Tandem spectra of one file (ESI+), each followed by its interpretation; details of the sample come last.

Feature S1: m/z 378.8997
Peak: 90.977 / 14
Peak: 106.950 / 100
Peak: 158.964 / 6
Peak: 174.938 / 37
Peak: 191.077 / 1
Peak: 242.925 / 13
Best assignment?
Reads as inorganic or metal-containing ion. Confidence 0.80. Elutes at 0.3 min.

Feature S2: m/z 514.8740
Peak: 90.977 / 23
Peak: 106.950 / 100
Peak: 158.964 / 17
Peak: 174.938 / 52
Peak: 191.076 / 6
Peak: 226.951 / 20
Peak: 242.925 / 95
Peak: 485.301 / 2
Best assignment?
Reads as inorganic or metal-containing ion. Confidence 0.80. Elutes at 0.3 min.

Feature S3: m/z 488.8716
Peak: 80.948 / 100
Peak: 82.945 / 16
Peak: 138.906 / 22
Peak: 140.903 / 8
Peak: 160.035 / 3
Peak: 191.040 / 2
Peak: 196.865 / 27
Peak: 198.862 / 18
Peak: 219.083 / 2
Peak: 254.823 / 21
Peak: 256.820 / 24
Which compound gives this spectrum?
Reads as inorganic or metal-containing ion. Confidence 0.80. Elutes at 0.3 min.

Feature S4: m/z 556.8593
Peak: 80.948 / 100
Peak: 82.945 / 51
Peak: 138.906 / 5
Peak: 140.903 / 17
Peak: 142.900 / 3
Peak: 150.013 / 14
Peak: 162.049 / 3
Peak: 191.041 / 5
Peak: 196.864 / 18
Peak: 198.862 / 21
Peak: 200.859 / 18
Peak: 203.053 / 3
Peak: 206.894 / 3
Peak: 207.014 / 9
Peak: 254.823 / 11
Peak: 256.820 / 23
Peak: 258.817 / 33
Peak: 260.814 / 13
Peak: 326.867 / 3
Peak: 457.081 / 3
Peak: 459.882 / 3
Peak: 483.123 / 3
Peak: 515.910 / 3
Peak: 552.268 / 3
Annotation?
Reads as inorganic or metal-containing ion. Confidence 0.80. Elutes at 0.3 min.

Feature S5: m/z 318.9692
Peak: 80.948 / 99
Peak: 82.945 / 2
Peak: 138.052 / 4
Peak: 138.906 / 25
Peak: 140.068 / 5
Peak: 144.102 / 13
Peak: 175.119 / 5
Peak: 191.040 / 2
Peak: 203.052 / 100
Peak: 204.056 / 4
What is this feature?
Losses from the precursor: C6H12O6 to 138.906. Elutes at 0.3 min.

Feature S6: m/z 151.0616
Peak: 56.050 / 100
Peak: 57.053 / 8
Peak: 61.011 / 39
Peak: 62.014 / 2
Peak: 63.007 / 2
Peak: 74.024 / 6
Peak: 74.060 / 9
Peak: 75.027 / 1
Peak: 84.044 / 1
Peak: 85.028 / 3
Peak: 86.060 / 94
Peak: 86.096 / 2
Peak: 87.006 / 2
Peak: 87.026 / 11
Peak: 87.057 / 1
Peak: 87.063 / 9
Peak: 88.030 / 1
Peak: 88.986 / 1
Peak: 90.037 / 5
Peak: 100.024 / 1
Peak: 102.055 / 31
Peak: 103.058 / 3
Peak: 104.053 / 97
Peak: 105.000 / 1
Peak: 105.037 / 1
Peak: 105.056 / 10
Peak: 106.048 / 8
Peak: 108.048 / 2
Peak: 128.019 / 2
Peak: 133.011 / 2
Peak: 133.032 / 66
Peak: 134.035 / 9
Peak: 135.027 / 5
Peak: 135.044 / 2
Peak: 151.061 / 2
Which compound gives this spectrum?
[M+H]+ of C5H11NO2S, probably Methionine, CSCCC(N)C(=O)O. Class: Carboxylic acids and derivatives. What was isolated is the M+1 isotope of that ion. Confidence 0.86. Elutes at 0.4 min.

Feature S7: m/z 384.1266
Peak: 82.945 / 7
Peak: 86.096 / 4
Peak: 104.144 / 4
Peak: 107.024 / 4
Peak: 112.100 / 8
Peak: 129.993 / 3
Peak: 132.102 / 7 = C6H14NO2+
Peak: 172.029 / 4
Peak: 176.066 / 45
Peak: 199.974 / 4
Peak: 203.053 / 100 = C6H12NaO6+ loss of C9H11NO3
Peak: 204.064 / 45 = C9H11NNaO3+ loss of C6H12O6
Peak: 295.771 / 5
Annotation?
Tentative composition C15H23NNaO9+. This ion alone may not settle the call. Confidence 0.69. Elutes at 0.4 min.

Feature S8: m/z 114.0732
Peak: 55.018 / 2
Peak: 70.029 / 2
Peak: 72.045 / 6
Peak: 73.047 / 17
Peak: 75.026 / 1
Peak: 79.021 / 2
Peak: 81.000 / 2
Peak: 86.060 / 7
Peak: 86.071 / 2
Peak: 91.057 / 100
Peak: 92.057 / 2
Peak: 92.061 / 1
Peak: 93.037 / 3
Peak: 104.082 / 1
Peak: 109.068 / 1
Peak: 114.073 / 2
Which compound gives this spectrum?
No annotation. Elutes at 0.4 min.

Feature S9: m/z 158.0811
Peak: 55.935 / 43
Peak: 56.050 / 15 = C3H6N+ loss of C4H6O3
Peak: 59.061 / 3
Peak: 69.070 / 3
Peak: 70.065 / 23 = C4H8N+ loss of C3H4O3
Peak: 71.049 / 2
Peak: 72.081 / 7 = C4H10N+ loss of C3H2O3
Peak: 72.937 / 9
Peak: 73.945 / 2
Peak: 85.029 / 6 = C4H5O2+ loss of C3H7NO
Peak: 86.096 / 14 = C5H12N+ loss of C2O3
Peak: 88.969 / 10
Peak: 89.940 / 2
Peak: 90.948 / 13
Peak: 97.008 / 3
Peak: 98.060 / 100 = C5H8NO+ loss of C2H4O2
Peak: 99.044 / 5 = C5H7O2+ loss of C2H5NO
Peak: 102.055 / 7 = C4H8NO2+ loss of C3H4O
Peak: 105.934 / 2
Peak: 106.992 / 2
Peak: 107.951 / 8
Peak: 108.958 / 6
Peak: 111.055 / 2
Peak: 112.075 / 19 = C6H10NO+ loss of CH2O2
Peak: 112.112 / 33
Peak: 114.971 / 3
Peak: 116.071 / 91 = C5H10NO2+ loss of C2H2O
Peak: 125.002 / 12
Peak: 125.961 / 15
Peak: 128.951 / 49
Peak: 130.123 / 2
Peak: 135.945 / 23
Peak: 140.070 / 3
Peak: 146.961 / 44
Peak: 153.956 / 22
Peak: 158.081 / 23 = C7H12NO3+ (precursor)
Identity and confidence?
Tentative composition C7H12NO3+. The call may need more than this one scan. Confidence 0.74. Elutes at 0.5 min.

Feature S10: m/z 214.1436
Peak: 70.065 / 6 = C4H8N+ loss of C7H12O3
Peak: 72.081 / 3 = C4H10N+ loss of C7H10O3
Peak: 88.076 / 9 = C4H10NO+ loss of C7H10O2
Peak: 91.874 / 1
Peak: 116.071 / 1
Peak: 137.071 / 8
Peak: 149.940 / 7
Peak: 150.062 / 2
Peak: 150.127 / 15 = C10H16N+ loss of CH2O2 + H2O
Peak: 154.087 / 2
Peak: 154.123 / 15 = C9H16NO+ loss of C2H4O2
Peak: 156.011 / 8
Peak: 158.012 / 1
Peak: 179.082 / 2
Peak: 196.133 / 50 = C11H18NO2+ loss of H2O
Peak: 197.093 / 2
Peak: 204.017 / 2
Peak: 214.144 / 100 = C11H20NO3+ (precursor)
What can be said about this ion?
C11H20NO3+; most likely C11H19NO3 as [M+H]+. No structure assigned. Confidence 0.81. Elutes at 0.5 min.

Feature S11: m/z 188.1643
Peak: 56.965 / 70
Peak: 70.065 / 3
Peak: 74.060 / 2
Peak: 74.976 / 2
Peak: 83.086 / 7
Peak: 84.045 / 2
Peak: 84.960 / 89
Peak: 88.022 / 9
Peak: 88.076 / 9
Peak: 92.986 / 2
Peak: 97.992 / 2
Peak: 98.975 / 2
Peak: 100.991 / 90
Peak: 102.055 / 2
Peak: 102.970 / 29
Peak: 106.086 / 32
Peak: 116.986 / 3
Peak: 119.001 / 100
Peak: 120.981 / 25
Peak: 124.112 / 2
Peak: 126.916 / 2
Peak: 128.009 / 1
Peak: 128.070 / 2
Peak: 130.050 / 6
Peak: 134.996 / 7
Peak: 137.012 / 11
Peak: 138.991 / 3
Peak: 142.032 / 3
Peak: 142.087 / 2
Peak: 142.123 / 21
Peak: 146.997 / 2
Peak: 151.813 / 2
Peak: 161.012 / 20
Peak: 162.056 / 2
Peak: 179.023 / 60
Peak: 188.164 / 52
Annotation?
Tentative composition C10H22NO2+. Much of the strong signal is not assigned to this ion. Elutes at 0.5 min.

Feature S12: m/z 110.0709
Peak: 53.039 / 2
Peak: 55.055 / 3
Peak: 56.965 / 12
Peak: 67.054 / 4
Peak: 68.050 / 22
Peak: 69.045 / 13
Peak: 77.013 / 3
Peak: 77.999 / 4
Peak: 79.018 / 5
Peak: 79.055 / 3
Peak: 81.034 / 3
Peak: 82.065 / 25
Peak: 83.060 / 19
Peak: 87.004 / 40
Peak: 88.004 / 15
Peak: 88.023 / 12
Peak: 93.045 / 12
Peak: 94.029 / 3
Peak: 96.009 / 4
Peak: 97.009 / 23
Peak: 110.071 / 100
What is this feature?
Tentative composition C5H8N3+. This scan alone may not settle the call. Elutes at 0.5 min.

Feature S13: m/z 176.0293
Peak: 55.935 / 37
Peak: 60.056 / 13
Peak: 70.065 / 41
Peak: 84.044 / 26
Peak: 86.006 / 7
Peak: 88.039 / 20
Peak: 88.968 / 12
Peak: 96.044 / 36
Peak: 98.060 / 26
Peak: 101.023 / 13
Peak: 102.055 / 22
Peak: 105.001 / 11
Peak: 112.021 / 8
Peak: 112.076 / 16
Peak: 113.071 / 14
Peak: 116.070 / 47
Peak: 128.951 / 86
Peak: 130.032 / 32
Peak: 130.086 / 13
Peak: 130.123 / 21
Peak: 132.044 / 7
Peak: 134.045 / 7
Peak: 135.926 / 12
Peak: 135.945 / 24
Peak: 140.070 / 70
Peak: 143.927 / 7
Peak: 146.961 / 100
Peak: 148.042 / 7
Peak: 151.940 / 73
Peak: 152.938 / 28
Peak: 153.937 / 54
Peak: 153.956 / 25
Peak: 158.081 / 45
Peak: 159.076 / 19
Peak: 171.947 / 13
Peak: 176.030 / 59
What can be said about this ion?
No annotation. Elutes at 0.5 min.

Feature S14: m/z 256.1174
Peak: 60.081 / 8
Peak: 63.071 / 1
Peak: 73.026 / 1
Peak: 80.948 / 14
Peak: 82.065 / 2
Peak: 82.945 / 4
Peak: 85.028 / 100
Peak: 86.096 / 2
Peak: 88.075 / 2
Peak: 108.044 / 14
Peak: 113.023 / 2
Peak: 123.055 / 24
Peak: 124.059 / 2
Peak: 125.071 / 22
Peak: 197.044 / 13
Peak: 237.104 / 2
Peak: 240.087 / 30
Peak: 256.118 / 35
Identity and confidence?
Losses from the precursor: C3H9N to 197.044. Candidate ion formulas, none certain: C12H18NO5+ (60% of fragment height). Under C12H18NO5+: fragment formulas: 240.087 C11H14NO5+, 197.044 C9H9O5+, 108.044 C6H6NO+, 85.028 C4H5O2+, 60.081 C3H10N+. Elutes at 0.5 min.

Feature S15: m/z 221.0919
Peak: 58.066 / 2
Peak: 60.045 / 2
Peak: 80.948 / 2
Peak: 90.947 / 2
Peak: 94.065 / 2
Peak: 130.065 / 39 = C9H8N+ loss of C2H5NO3
Peak: 132.044 / 12 = C8H6NO+ loss of C3H7NO2
Peak: 135.945 / 6
Peak: 146.961 / 2
Peak: 148.076 / 2
Peak: 151.018 / 3
Peak: 151.976 / 3
Peak: 153.956 / 7
Peak: 157.076 / 51 = C10H9N2+ loss of CH2O2 + H2O
Peak: 158.060 / 62 = C10H8NO+ loss of CH5NO2
Peak: 160.946 / 2
Peak: 161.961 / 7
Peak: 163.040 / 2
Peak: 166.943 / 15
Peak: 175.086 / 100 = C10H11N2O+ loss of CH2O2
Peak: 175.977 / 7
Peak: 176.071 / 3
Peak: 176.089 / 2
Peak: 177.955 / 2
Peak: 179.023 / 2
Peak: 179.972 / 10
Peak: 203.081 / 41 = C11H11N2O2+ loss of H2O
Peak: 204.065 / 3
Peak: 221.092 / 13 = C11H13N2O3+ (precursor)
What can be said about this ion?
[M+H]+ of C11H12N2O3; best candidate, uncertain: Oxindolylalanine, NC(CC1C(=O)Nc2ccccc21)C(=O)O. Confidence 0.61. Elutes at 0.5 min.
Possible structures for C11H12N2O3 [M+H]+ (probability): Oxindolylalanine, NC(CC1C(=O)Nc2ccccc21)C(=O)O 0.61 | O=C(O)C1CC2c3ccccc3NOC2N1 0.04 | 2-(3-amino-2-oxo-3,4-dihydro-1H-quinolin-4-yl)acetic acid, NC1C(=O)Nc2ccccc2C1CC(=O)O 0.04 | O=C(O)C1CC2(O)c3ccccc3NC2N1 0.03 | other 0.28

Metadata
Organism: Homo sapiens
Instrument: Q Exactive
Study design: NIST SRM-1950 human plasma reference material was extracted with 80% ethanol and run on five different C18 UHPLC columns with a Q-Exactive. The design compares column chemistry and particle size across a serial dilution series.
Sample: dose: dilution factor 1; material: serum (NIST SRM 1950); method: Luna 1.6 um C18 PS; extract: 80% ethanol
Data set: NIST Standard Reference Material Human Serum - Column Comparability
Keywords: GNPS, NIST, Serum, Chromatography
MassIVE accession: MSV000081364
